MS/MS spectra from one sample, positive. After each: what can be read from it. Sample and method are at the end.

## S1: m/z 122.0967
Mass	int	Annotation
105.0694	100.0	C8H9+ loss of NH3
122.0971	37.2	C8H12N+ precursor
99.9511	7.9
106.7341	4.1
What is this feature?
Composition C8H12N+; not identified further. Likely class: Benzene and substituted derivatives. Confidence 1.00. It comes off at 264 s.

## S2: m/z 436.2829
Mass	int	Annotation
436.2816	100.0	C21H43NO6P+ precursor
282.2776	72.9	C18H36NO+
264.2715	63.6
418.2753	53.1	C21H41NO5P+ loss of H2O
285.2412	25.4	C17H33O3+
363.2540	16.3
98.9849	15.4	H4O4P+
283.2856	15.4
80.9725	9.6	H2O3P+
265.2748	8.9
Annotation?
Likely formula C21H42NO6P ([M+H]+, ion C21H43NO6P+). Confidence 0.84. It comes off at 267 s.

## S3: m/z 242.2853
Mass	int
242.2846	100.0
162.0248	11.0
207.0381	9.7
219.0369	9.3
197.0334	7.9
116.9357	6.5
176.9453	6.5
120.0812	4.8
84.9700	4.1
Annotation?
Best ion formula, uncertain: C16H36N+. It comes off at 271 s.

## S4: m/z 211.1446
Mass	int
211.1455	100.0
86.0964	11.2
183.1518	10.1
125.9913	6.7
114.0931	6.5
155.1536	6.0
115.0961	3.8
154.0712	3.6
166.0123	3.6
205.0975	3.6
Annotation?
[M+H]+ of C11H18N2O2; a weak lead is Cyclo(proline-leucine), CC(C)CC1NC(=O)C2CCCN2C1=O or something close to it. It comes off at 278 s.

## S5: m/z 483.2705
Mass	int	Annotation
311.2590	100.0	C19H35O3+
312.2629	25.5
98.9833	16.1	H4O4P+
155.0137	7.8
83.0839	6.7
97.0662	3.7
121.1029	3.5
93.0711	3.4
125.0880	3.2
98.1044	3.1
What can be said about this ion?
Likely the lipid LPG 16:1 (C22H43O9P, [M+H]+). A better scan would help confirm this. Confidence 0.88. It comes off at 280 s.

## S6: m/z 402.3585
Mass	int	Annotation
283.2631	100.0	C18H35O2+
402.3607	72.5	C23H48NO4+ precursor
284.2695	14.6
283.2231	4.8
85.0980	2.8
289.1692	2.8
323.1659	2.8
309.0421	2.2
138.0385	2.1
177.0388	2.1
What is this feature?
Best ion formula, uncertain: C23H48NO4+. A better scan would help confirm this. Confidence 0.75. It comes off at 284 s.

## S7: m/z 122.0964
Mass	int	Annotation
105.0697	100.0	C8H9+ loss of NH3
122.0987	17.8
78.0349	11.6	C5H4N+ loss of C3H8
103.0576	10.0
108.9555	7.0
113.9679	6.7
Identity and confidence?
Likely formula C8H11N ([M+H]+, ion C8H12N+). Confidence 0.88. It comes off at 291 s.
Structure candidates for C8H11N [M+H]+, most likely first: Phenethylamine, NCCc1ccccc1 0.18; 2,5-Xylidine, Cc1ccc(C)c(N)c1 0.11; Phenylethylamine, CC(N)c1ccccc1 0.09; 2,3-Xylidine, Cc1cccc(N)c1C 0.06; 2-methyl-6-methylidenecyclohexa-2,4-dien-1-amine, C=C1C=CC=C(C)C1N 0.04; none of these 0.52

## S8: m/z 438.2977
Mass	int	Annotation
438.2987	100.0	C21H45NO6P+ precursor
266.2846	48.2	C18H36N+
284.2952	36.7	C18H38NO+
420.2855	30.2	C21H43NO5P+ loss of H2O
267.2860	16.5
364.2635	6.5	C18H39NO4P+ loss of C3H6O2
421.2943	6.4
155.0116	4.9	C3H8O5P+
297.2802	4.9	C19H37O2+
404.4464	4.7
Which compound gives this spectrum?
A weak lead: LPE O-16:1, C21H44NO6P, [M+H]+. Confidence 0.56. It comes off at 296 s.

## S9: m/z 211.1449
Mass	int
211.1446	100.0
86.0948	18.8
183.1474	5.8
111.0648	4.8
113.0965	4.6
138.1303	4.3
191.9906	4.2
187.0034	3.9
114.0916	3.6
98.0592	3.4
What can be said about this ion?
Composition C11H19N2O2+; not identified further. It comes off at 305 s.

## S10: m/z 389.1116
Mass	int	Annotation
223.0634	100.0
225.0403	53.3
226.0475	34.2
207.0341	28.9
299.0588	28.2
149.0483	27.2
191.0008	26.5
297.0819	24.0
281.0443	18.8	C14H8F3O3+
227.0213	16.4
What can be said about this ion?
Best ion formula, uncertain: C20H16F3N2O3+. A better scan would help confirm this. Confidence 0.85. It comes off at 306 s.

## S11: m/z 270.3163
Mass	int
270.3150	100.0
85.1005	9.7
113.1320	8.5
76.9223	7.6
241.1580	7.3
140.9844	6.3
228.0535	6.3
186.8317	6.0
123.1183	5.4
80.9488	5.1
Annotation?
Composition C18H40N+; not identified further. It comes off at 307 s.

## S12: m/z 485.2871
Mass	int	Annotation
313.2744	100.0	C19H37O3+
314.2742	25.5
155.0088	18.1
95.0853	13.1	C7H11+
98.9863	12.1
393.2374	8.8
239.2358	7.1	C16H31O+
109.1001	6.1	C8H13+
449.2719	5.7
450.2619	4.8
What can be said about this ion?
A weak lead: LPG 16:0, C22H45O9P, [M+H]+. Confidence 0.67. It comes off at 318 s.

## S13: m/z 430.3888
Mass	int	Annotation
430.3904	100.0	C25H52NO4+ precursor
311.2946	82.2	C20H39O2+
312.2953	16.3
85.0996	3.5
120.1007	2.5
83.0874	1.9
102.0920	1.7
186.9720	1.7
294.1004	1.7
Which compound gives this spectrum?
Composition C25H52NO4+; not identified further. A better scan would help confirm this. Confidence 0.96. It comes off at 320 s.
Structure candidates for C25H52NO4 [M]+, most likely first: bis(2-hydroxyethyl)-methyl-(2-octadecanoyloxyethyl)azanium, CCCCCCCCCCCCCCCCCC(=O)OCC[N+](C)(CCO)CCO 0.35; none of these 0.65

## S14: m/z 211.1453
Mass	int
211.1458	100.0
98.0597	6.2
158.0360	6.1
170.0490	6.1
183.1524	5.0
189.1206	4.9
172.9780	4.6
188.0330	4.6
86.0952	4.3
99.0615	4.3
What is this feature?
Composition C11H19N2O2+; not identified further. A better scan would help confirm this. It comes off at 325 s.

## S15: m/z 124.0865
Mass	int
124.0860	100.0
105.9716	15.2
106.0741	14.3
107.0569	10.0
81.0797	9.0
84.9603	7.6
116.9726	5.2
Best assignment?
Best ion formula, uncertain: C6H10N3+. It comes off at 325 s.

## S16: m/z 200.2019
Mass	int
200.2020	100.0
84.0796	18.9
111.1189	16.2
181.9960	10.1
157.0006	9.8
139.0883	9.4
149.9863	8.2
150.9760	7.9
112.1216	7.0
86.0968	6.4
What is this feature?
Composition C12H26NO+; not identified further. A better scan would help confirm this. It comes off at 328 s.

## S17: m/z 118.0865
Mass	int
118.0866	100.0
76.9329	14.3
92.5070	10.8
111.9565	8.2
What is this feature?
Best ion formula, uncertain: C5H12NO2+. It comes off at 344 s.

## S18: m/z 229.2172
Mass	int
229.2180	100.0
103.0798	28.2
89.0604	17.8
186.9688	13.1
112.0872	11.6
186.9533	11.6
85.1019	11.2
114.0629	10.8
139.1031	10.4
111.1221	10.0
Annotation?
Likely formula C14H28O2 ([M+H]+, ion C14H29O2+). It comes off at 355 s.

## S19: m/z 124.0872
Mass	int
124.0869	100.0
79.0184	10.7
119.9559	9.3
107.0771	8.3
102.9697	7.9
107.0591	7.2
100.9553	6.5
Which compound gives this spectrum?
Composition C6H10N3+; not identified further. A better scan would help confirm this. It comes off at 356 s.

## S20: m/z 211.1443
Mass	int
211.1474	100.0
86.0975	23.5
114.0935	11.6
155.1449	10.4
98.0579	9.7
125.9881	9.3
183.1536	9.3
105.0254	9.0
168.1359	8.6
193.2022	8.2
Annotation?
By mass alone: 86.0975 C5H12N+. Commonly read as 86.0975 (leucine or isoleucine immonium), though other structures fit. No confident formula. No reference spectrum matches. It comes off at 356 s.

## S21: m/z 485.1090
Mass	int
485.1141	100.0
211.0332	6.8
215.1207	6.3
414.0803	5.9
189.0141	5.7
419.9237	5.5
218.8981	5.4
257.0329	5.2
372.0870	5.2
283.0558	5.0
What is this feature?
Best ion formula, uncertain: C23H21F3N2NaO3S+. This ion alone may not settle the call. It comes off at 357 s.

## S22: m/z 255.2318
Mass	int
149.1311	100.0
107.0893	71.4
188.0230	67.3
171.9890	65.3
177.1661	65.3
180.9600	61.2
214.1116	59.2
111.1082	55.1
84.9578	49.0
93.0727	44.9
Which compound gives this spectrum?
Likely formula C16H30O2 ([M+H]+, ion C16H31O2+). Much of the strong signal is not assigned to this ion. It comes off at 367 s.

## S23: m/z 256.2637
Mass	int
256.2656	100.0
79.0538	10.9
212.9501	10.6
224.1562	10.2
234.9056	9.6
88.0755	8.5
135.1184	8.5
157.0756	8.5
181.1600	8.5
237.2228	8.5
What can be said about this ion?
Best ion formula, uncertain: C16H34NO+. It comes off at 369 s.

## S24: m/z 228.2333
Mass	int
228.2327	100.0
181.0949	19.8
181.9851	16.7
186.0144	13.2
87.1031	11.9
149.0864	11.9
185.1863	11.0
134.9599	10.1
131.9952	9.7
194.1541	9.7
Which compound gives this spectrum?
Best ion formula, uncertain: C14H30NO+. A better scan would help confirm this. It comes off at 380 s.

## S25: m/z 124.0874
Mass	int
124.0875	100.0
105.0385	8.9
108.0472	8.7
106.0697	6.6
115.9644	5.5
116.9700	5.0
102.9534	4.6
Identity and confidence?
Best ion formula, uncertain: C6H10N3+. A better scan would help confirm this. It comes off at 385 s.

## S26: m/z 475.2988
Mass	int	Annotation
363.1710	100.0	C20H28O4P+
251.0477	60.5
419.2370	47.2	C24H36O4P+ loss of C4H8
307.1110	29.5	C16H20O4P+
364.1710	14.3
252.0503	13.5
475.3033	12.7	C28H44O4P+ precursor
80.9578	7.4
118.0823	6.8
299.2069	6.0
Annotation?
Likely formula C28H43O4P ([M+H]+, ion C28H44O4P+). Likely class: Organic phosphoric acids and derivatives. Confidence 0.87. It comes off at 387 s.
Structure candidates for C28H43O4P [M+H]+, most likely first: bis(2,4-ditert-butylphenyl) hydrogen phosphate, CC(C)(C)c1ccc(OP(=O)(O)Oc2ccc(C(C)(C)C)cc2C(C)(C)C)c(C(C)(C)C)c1 0.30; bis(2,6-ditert-butylphenyl) hydrogen phosphate, CC(C)(C)c1cccc(C(C)(C)C)c1OP(=O)(O)Oc1c(C(C)(C)C)cccc1C(C)(C)C 0.07; CC(C)(C)CC(C)(C)c1ccc(OP(=O)(O)Oc2ccc(C(C)(C)CC(C)(C)C)cc2)cc1 0.04; bis(3,5-ditert-butylphenyl) hydrogen phosphate, CC(C)(C)c1cc(OP(=O)(O)Oc2cc(C(C)(C)C)cc(C(C)(C)C)c2)cc(C(C)(C)C)c1 0.03; none of these 0.56

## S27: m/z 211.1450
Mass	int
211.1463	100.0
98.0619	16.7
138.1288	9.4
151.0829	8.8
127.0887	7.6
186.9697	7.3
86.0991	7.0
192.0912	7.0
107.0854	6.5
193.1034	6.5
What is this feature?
By mass alone: 138.1288 C9H16N+, 107.0854 C8H11+. No confident formula. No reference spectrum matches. It comes off at 388 s.

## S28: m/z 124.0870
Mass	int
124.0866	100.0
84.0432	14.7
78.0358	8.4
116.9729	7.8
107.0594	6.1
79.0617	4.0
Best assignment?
Likely formula C6H9N3 ([M+H]+, ion C6H10N3+). It comes off at 408 s.

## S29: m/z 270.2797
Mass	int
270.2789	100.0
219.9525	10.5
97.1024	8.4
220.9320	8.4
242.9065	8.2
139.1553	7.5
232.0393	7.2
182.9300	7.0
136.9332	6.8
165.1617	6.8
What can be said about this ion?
Best ion formula, uncertain: C17H36NO+. A better scan would help confirm this. It comes off at 410 s.

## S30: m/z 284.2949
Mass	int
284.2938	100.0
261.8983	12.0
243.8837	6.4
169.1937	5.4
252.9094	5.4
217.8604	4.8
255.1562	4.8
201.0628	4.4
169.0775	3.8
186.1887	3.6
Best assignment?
Best ion formula, uncertain: C18H38NO+. It comes off at 417 s.

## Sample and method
Source given for the study: Homo sapiens
MS platform: maXis
Study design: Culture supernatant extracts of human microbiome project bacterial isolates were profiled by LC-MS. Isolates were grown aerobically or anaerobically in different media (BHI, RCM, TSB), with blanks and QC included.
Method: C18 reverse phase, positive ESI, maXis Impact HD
Extract: SPE, 100% methanol elution
Setting: anaerobic
Material: culture supernatant
Medium: reinforced clostridial medium
Strain: Fusobacterium nucleatum subsp. animalis F0419
Title: HMP cultures full set
Tags: bacteria, cultures, gut
